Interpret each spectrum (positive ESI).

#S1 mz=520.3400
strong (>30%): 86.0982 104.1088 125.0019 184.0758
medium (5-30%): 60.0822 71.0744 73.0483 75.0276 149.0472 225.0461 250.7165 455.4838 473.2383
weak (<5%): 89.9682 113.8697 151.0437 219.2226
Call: Reads as siloxane background ion. This scan alone may not settle the call. RT = 51 s

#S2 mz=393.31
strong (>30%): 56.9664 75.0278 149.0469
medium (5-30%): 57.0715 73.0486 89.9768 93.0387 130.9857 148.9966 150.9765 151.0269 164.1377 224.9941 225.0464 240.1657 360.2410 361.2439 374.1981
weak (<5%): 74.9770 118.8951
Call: Reads as siloxane background ion. This scan alone may not settle the call. RT = 89 s

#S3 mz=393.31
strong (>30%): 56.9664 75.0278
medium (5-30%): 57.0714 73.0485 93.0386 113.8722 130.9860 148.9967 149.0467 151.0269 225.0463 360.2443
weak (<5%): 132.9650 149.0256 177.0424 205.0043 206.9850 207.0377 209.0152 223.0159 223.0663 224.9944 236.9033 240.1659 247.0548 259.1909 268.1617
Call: Reads as siloxane background ion. This scan alone may not settle the call. RT = 93 s

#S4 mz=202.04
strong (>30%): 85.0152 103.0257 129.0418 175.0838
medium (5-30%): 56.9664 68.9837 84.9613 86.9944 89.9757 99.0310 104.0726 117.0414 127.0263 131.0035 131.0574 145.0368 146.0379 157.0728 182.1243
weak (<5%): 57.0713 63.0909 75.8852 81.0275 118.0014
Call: Reads as inorganic or metal-containing ion. This scan alone may not settle the call. RT = 94 s

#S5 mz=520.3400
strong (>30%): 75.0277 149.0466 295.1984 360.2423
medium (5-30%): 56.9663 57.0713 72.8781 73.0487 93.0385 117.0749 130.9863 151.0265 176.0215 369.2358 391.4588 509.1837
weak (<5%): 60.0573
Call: Reads as siloxane background ion. This scan alone may not settle the call. RT = 95 s

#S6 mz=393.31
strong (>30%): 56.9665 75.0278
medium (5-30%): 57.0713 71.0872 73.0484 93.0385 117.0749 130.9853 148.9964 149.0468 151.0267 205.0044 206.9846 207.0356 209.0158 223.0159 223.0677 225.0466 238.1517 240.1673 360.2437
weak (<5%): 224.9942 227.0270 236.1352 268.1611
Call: Reads as siloxane background ion. This scan alone may not settle the call. RT = 97 s

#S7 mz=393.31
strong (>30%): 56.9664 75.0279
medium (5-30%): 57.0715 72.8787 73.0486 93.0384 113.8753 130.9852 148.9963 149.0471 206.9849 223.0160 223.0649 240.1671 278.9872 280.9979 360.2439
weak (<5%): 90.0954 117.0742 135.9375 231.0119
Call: Reads as siloxane background ion. This scan alone may not settle the call. RT = 100 s

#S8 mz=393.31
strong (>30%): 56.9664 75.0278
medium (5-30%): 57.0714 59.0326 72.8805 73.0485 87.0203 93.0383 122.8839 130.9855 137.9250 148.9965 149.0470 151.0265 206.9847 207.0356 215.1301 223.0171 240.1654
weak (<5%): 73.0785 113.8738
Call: Reads as siloxane background ion. This scan alone may not settle the call. RT = 107 s

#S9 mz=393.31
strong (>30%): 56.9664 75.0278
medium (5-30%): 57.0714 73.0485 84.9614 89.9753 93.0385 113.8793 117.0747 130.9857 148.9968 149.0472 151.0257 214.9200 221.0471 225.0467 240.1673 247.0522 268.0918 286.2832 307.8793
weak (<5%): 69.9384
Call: Reads as siloxane background ion. This scan alone may not settle the call. RT = 111 s

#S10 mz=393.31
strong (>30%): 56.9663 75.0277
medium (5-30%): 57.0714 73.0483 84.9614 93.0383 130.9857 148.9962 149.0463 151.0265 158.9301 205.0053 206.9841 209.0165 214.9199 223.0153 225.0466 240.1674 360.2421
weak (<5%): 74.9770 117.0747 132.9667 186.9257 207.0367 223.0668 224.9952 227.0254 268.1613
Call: Reads as siloxane background ion. This scan alone may not settle the call. RT = 114 s

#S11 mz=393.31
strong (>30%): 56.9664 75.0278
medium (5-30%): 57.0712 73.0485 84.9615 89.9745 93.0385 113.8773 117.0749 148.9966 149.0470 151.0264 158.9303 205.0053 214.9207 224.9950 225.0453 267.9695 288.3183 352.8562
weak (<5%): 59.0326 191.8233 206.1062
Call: Reads as siloxane background ion. This scan alone may not settle the call. RT = 117 s

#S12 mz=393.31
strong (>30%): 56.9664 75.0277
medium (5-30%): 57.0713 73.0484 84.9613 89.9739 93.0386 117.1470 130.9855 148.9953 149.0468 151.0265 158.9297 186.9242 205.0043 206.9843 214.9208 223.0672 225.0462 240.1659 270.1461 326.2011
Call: Reads as siloxane background ion. This scan alone may not settle the call. RT = 121 s

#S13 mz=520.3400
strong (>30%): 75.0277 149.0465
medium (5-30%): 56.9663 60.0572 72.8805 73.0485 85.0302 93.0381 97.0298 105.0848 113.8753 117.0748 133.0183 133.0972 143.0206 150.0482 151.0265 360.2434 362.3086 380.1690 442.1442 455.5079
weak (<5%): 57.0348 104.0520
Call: Reads as siloxane background ion. This scan alone may not settle the call. RT = 123 s

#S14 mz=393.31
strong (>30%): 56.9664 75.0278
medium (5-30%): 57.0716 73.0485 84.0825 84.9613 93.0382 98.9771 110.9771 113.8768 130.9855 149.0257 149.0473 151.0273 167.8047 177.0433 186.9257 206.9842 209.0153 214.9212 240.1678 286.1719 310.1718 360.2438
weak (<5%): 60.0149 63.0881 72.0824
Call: Reads as siloxane background ion. This scan alone may not settle the call. RT = 124 s

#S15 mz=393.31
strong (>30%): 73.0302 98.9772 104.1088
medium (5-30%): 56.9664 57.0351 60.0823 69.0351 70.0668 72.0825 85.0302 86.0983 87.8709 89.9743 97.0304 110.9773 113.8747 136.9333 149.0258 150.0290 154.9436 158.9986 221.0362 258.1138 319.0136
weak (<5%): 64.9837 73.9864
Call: Reads as siloxane background ion. This scan alone may not settle the call. RT = 131 s

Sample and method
Listed for the study as a whole: Bacteria, Fungi
MS platform: Q Exactive Plus
Preparation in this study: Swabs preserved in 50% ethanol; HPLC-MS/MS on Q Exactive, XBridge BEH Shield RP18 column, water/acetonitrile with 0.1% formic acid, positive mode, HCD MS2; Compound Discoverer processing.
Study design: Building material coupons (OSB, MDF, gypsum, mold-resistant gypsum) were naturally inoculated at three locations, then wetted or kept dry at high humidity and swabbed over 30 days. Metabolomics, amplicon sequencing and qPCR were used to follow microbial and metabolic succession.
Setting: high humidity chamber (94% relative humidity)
Material: building material coupon swab
Dataset: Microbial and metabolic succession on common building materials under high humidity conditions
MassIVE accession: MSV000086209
